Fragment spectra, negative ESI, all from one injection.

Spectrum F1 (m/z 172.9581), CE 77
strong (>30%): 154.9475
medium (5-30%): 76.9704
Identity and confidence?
Composition C2H5O5S2-; not identified further. A better scan would help confirm this. Confidence 0.96. Retention 10.0 min.
Peak formulas, by exact mass: 76.9704 = CHO2S- | 154.9475 = C2H3O4S2-

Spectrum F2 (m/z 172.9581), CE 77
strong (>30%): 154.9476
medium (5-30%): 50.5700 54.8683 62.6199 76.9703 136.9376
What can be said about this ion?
Composition C2H5O5S2-; not identified further. A better scan would help confirm this. Confidence 0.96. Retention 9.9 min.
Peak formulas, by exact mass: 76.9703 = CHO2S- | 136.9376 = C2HO3S2- | 154.9476 = C2H3O4S2-

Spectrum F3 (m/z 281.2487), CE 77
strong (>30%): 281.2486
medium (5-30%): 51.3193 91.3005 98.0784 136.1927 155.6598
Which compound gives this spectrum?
Composition C18H33O2-; not identified further. A better scan would help confirm this. Retention 9.9 min.

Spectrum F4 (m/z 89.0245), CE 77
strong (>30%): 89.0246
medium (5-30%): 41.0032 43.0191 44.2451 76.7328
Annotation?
Composition C3H5O3-; not identified further. Confidence 1.00. Retention 10.0 min.
Peak formulas, by exact mass: 41.0032 = C2HO- | 43.0191 = C2H3O- | 89.0246 = precursor

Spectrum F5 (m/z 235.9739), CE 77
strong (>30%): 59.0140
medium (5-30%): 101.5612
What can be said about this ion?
Likely inorganic or metal-containing ion. A better scan would help confirm this. Confidence 0.78. Retention 10.0 min.

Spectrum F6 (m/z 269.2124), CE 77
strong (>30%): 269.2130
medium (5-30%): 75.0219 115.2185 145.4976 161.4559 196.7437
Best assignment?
Composition C16H29O3-; not identified further. Possibly formed in the source. Much of the strong signal is not assigned to this ion. Retention 10.0 min.

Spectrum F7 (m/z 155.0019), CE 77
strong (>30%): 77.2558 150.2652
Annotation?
Tentative composition C3H7O5S-. A better scan would help confirm this. Retention 10.0 min.

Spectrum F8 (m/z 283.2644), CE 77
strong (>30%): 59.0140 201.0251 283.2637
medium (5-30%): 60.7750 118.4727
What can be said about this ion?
C18H35O2-; most likely C18H36O2 as [M-H]-. No structure assigned. Retention 9.9 min.

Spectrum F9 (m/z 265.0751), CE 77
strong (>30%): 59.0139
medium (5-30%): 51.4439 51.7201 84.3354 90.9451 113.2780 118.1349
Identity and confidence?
Tentative composition C10H17O6S-. A better scan would help confirm this. Much of the strong signal is not assigned to this ion. Retention 9.9 min.

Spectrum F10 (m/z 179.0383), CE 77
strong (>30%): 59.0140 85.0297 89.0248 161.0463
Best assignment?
C6H11O4S-; most likely C6H12O4S as [M-H]-. No structure assigned. A better scan would help confirm this. Confidence 0.84. The spectrum may be mixed. Retention 9.9 min.
Ranked candidates for C6H12O4S [M-H]-: CC(O)(C=S)C(O)C(O)CO: 0.12 | 3,4,5,6-tetrahydroxyhexane-2-thione, CC(=S)C(O)C(O)C(O)CO: 0.05 | 5-(2-sulfanylethyl)oxolane-2,3,4-triol, OC1OC(CCS)C(O)C1O: 0.03 | other: 0.80
Peak formulas, by exact mass: 59.0140 = C2H3O2- | 85.0297 = C4H5O2- | 89.0248 = C3H5O3-

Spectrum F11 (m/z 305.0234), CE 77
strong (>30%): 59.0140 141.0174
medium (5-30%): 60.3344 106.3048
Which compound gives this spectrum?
Probably not a sample metabolite as such: salt cluster ion, C8H12O8Na3-. Confidence 0.97. Retention 10.0 min.

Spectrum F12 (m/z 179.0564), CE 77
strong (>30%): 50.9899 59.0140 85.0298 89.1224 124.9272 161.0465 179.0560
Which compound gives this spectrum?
C6H11O6-; most likely C6H12O6 as [M-H]-. No structure assigned. Confidence 0.86. Retention 10.0 min.
Ranked candidates for C6H12O6 [M-H]-: 2-deoxy-gluconic acid, O=C(O)CC(O)C(O)C(O)CO: 0.06 | 2-hydroperoxy-6-methyloxane-3,4,5-triol, CC1OC(OO)C(O)C(O)C1O: 0.04 | other: 0.90
Peak formulas, by exact mass: 59.0140 = C2H3O2- | 85.0298 = C4H5O2- | 161.0465 = C6H9O5- | 179.0560 = precursor

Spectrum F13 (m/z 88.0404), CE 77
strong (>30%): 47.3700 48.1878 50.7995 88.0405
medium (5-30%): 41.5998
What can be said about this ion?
Composition C3H6NO2-; not identified further. A better scan would help confirm this. Much of the strong signal is not assigned to this ion. Retention 9.9 min.

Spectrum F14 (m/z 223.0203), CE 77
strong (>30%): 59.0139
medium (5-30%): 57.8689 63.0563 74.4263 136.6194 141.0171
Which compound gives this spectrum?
Probably not a sample metabolite as such: salt cluster ion, C6H9O6Na2-. Confidence 0.97. Retention 10.0 min.

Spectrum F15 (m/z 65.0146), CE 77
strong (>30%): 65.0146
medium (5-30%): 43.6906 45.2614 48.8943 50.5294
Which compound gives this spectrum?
Tentative composition C3HN2-. A better scan would help confirm this. Retention 9.9 min.

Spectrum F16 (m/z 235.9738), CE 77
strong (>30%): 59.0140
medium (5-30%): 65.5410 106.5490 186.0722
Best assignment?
Likely inorganic or metal-containing ion. A better scan would help confirm this. Confidence 0.78. Retention 9.9 min.

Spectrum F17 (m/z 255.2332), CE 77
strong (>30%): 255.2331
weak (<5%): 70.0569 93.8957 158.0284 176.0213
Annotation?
Tentative composition C16H31O2-. Retention 9.9 min.

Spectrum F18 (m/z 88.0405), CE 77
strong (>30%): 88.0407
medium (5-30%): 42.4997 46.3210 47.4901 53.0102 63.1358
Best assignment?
Composition C3H6NO2-; not identified further. A better scan would help confirm this. Retention 10.0 min.

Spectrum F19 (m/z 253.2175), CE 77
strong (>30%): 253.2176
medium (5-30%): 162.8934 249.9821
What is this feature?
Composition C16H29O2-; not identified further. A better scan would help confirm this. Retention 9.9 min.

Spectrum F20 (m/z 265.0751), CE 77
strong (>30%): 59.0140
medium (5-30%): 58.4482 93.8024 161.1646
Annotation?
Tentative composition C10H17O6S-. A better scan would help confirm this. Confidence 0.87. Retention 10.0 min.
Peak formulas, by exact mass: 59.0140 = C2H3O2-

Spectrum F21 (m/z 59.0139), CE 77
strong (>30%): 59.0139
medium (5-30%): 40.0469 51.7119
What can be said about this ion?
Composition C2H3O2-; not identified further. A better scan would help confirm this. Retention 9.9 min.

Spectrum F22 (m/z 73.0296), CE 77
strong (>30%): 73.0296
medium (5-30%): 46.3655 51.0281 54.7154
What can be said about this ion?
Composition C3H5O2-; not identified further. A better scan would help confirm this. Retention 9.9 min.

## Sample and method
Sample origin: Escherichia coli
Instrument: Thermo Orbitrap Exploris 240
Time: 0 h
Dose: 4x MIC
Material: bacterial cell pellet
Strain: clinical isolate
Study: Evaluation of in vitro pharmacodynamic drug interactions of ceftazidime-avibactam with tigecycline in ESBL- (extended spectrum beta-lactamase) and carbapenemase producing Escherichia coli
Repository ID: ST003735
